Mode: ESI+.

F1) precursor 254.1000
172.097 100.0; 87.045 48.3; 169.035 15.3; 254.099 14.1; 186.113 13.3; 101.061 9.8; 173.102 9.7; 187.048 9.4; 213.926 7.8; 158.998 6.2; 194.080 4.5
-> [M+Na]+ of C10H17NO5; best candidate, uncertain: 2-[acetyl(2-acetyloxyethyl)amino]ethyl acetate, CC(=O)OCCN(CCOC(C)=O)C(C)=O. Observed at 1.2 min.
Ranked candidates for C10H17NO5 [M+Na]+: 2-[acetyl(2-acetyloxyethyl)amino]ethyl acetate, CC(=O)OCCN(CCOC(C)=O)C(C)=O: 62% | something else: 38%
Fragment ions: 87.045 C4H7O2+ | 172.097 C8H14NO3+ (loss of C2H3NaO2) | 186.113 C9H16NO3+ (loss of CHNaO2) | 194.080 C8H13NNaO3+ (loss of C2H4O2) | 254.099 precursor

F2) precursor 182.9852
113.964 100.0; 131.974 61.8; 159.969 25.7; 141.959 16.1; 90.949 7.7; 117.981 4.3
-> Reads as inorganic or metal-containing ion. Observed at 1.2 min.

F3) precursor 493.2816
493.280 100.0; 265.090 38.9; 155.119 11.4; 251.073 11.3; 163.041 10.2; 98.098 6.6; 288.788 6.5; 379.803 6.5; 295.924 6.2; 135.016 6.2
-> Tentatively O=C1C2c3cc(ccc3OC2c2ccc(O)cc2)C2CC(O)=NCCCN1CCCCNCCCN2 or a related isomer (C28H36N4O4, [M+H]+). Likely class: 2-arylbenzofuran flavonoids. This scan alone may not settle the call. Observed at 1.2 min.
Ranked candidates for C28H36N4O4 [M+H]+: O=C1C2c3cc(ccc3OC2c2ccc(O)cc2)C2CC(O)=NCCCN1CCCCNCCCN2: 30% | O=C1CC2NCCCCNCCCN(CCCN1)C(=O)C1c3cc2ccc3OC1c1ccc(O)cc1: 7% | O=C1CC2NCCCNCCCCN(CCCN1)C(=O)C=Cc1ccc(O)c(c1)Oc1ccc2cc1: 6% | O=C1CC2NCCCNCCCCN(CCCN1)C(=O)C1c3c(cccc32)OC1c1ccc(O)cc1: 5% | something else: 52%
Fragment ions: 155.119 C8H15N2O+ | 265.090 C20H11N+• | 493.280 precursor

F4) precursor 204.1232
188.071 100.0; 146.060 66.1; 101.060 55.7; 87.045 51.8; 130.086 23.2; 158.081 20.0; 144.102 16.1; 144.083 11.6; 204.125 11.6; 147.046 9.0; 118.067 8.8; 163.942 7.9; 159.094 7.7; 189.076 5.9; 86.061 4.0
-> Tentative composition C9H18NO4+. Observed at 1.3 min.

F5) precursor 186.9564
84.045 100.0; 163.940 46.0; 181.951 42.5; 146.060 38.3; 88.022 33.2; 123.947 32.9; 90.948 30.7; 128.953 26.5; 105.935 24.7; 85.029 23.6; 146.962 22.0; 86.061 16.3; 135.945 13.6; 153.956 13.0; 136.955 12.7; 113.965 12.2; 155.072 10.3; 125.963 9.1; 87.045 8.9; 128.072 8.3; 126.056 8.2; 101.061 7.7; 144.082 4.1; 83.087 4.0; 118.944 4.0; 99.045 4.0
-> Reads as inorganic or metal-containing ion. Observed at 1.3 min.

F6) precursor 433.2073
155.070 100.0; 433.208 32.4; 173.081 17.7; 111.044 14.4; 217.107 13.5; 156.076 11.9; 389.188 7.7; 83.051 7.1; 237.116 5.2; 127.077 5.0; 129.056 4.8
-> [M+H]+ of C20H32O10; best candidate, uncertain: 1,4,7,14,17,20-hexaoxacyclohexacosane-8,13,21,26-tetrone, O=C1CCCCC(=O)OCCOCCOC(=O)CCCCC(=O)OCCOCCO1. Likely class: Carboxylic acids and derivatives. Observed at 1.3 min.
Ranked candidates for C20H32O10 [M+H]+: 1,4,7,14,17,20-hexaoxacyclohexacosane-8,13,21,26-tetrone, O=C1CCCCC(=O)OCCOCCOC(=O)CCCCC(=O)OCCOCCO1: 66% | something else: 34%
Fragment ions: 111.044 C6H7O2+ | 129.056 C6H9O3+ | 155.070 C8H11O3+ | 173.081 C8H13O4+ | 217.107 C10H17O5+ | 433.208 precursor

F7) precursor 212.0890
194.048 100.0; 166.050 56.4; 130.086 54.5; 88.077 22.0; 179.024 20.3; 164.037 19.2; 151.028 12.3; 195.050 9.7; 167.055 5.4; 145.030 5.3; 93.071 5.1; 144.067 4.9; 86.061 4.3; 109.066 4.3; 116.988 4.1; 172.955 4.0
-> Tentative composition C8H15NNaO4+. Some main peaks are unassigned, so the spectrum may be mixed. Observed at 1.3 min.

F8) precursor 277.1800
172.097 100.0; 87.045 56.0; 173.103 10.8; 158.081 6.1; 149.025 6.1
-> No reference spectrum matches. No formula scored well. Low-mass fragments fit 87.045 C4H7O2+. Observed at 1.3 min.

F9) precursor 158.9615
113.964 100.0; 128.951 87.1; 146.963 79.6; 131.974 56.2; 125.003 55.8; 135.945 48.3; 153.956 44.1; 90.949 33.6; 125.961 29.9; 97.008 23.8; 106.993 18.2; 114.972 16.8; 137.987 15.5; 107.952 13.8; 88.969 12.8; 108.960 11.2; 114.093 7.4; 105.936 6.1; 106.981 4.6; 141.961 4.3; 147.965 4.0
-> Reads as inorganic or metal-containing ion. Observed at 1.3 min.

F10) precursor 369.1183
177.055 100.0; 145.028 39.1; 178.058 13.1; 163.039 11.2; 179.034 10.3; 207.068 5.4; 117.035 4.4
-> [M+H]+ of C17H20O9; best candidate, uncertain: 3-O-Feruloylquinic acid, COc1cc(C=CC(=O)OC2CC(O)(C(=O)O)CC(O)C2O)ccc1O. Likely class: Organooxygen compounds. Observed at 1.3 min.
Ranked candidates for C17H20O9 [M+H]+: 3-O-Feruloylquinic acid, COc1cc(C=CC(=O)OC2CC(O)(C(=O)O)CC(O)C2O)ccc1O: 68% | COc1ccc(C=CC(=O)OC2CC(O)(C(=O)O)CC(O)C2O)cc1O: 8% | 4-Feruloylquinic acid, COc1cc(C=CC(=O)OC2C(O)CC(O)(C(=O)O)CC2O)ccc1O: 4% | something else: 20%
Fragment ions: 145.028 C9H5O2+ | 163.039 C9H7O3+ | 177.055 C10H9O3+ | 179.034 C9H7O4+

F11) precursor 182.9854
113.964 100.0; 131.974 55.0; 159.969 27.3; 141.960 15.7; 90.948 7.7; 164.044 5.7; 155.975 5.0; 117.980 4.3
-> Reads as inorganic or metal-containing ion. Observed at 1.3 min.

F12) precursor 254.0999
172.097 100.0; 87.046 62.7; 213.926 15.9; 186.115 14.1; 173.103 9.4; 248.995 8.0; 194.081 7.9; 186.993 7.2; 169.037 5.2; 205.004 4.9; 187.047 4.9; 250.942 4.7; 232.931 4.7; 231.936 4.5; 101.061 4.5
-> C10H17NNaO5+; most likely C10H17NO5 as [M+Na]+. No structure assigned. Observed at 1.3 min.
Ranked candidates for C10H17NO5 [M+Na]+: 2-[acetyl(2-acetyloxyethyl)amino]ethyl acetate, CC(=O)OCCN(CCOC(C)=O)C(C)=O: 45% | something else: 55%
Fragment ions: 101.061 C5H9O2+ | 172.097 C8H14NO3+ (loss of C2H3NaO2) | 194.081 C10H12NO3+ (loss of H5NaO2)

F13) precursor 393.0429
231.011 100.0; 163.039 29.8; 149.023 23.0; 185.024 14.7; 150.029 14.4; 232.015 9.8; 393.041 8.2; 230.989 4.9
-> [M+Na]+ of C15H14O11; best candidate, uncertain: 2-O-Caffeoylhydroxycitric acid, O=C(O)CC(O)(C(=O)O)C(OC(=O)C=Cc1ccc(O)c(O)c1)C(=O)O. Observed at 1.3 min.
Ranked candidates for C15H14O11 [M+Na]+: 2-O-Caffeoylhydroxycitric acid, O=C(O)CC(O)(C(=O)O)C(OC(=O)C=Cc1ccc(O)c(O)c1)C(=O)O: 59% | something else: 41%
Fragment ions: 149.023 C8H5O3+ | 163.039 C9H7O3+ | 231.011 C6H8NaO8+ | 393.041 precursor

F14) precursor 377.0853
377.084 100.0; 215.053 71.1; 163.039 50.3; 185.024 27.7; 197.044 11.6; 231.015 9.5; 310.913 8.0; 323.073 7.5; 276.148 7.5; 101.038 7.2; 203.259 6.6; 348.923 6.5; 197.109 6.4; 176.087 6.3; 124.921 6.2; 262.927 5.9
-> Likely Chlorogenic Acid, O=C(C=Cc1ccc(O)c(O)c1)OC1CC(O)(C(=O)O)CC(O)C1O (C16H18O9, [M+Na]+). Likely class: Organooxygen compounds. Observed at 1.3 min.
Ranked candidates for C16H18O9 [M+Na]+: Chlorogenic Acid, O=C(C=Cc1ccc(O)c(O)c1)OC1CC(O)(C(=O)O)CC(O)C1O: 71% | Cryptochlorogenic acid, O=C(C=Cc1ccc(O)c(O)c1)OC1C(O)CC(O)(C(=O)O)CC1O: 5% | 1-Caffeoylquinic acid, O=C(C=Cc1ccc(O)c(O)c1)OC1(C(=O)O)CC(O)C(O)C(O)C1: 3% | something else: 21%
Fragment ions: 101.038 C8H5+ | 163.039 C9H7O3+ caffeoyl acylium | 197.044 C9H9O5+ | 215.053 C7H12NaO6+ | 231.015 C8H7O8+ | 377.084 precursor

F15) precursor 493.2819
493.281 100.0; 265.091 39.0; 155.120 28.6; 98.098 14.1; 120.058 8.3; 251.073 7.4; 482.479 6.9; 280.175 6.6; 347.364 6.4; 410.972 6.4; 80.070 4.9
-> The ion is C28H37N4O4+. This scan alone may not settle the call. Observed at 1.3 min.

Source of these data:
Sample origin: Zea mays
Mass spectrometer: Q-Exactive
Method: Q-Exactive LC-MS/MS
Health: healthy
Study: 3D-Maize I
Repository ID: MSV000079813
